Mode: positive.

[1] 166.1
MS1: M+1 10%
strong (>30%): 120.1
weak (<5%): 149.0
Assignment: Best ion formula, uncertain: C9H12NO2+. This scan alone may not settle the call. It comes off at 14.4 min. CE 35.

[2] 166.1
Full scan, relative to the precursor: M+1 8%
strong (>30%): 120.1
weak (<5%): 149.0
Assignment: Best ion formula, uncertain: C9H12NO2+. This scan alone may not settle the call. It comes off at 14.4 min. CE 35.

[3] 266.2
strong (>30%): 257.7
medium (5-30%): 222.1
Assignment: Reads as multiply charged ion. This ion alone may not settle the call. (p = 0.90). It comes off at 14.4 min. CE 35.

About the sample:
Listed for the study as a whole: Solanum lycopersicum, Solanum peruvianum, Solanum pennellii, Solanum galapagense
MS platform: LTQ-FT (Thermo Fisher Scientific)
Run details: cultivar: Micro-Tom; organism: Solanum lycopersicum; tissue: fruit
Study: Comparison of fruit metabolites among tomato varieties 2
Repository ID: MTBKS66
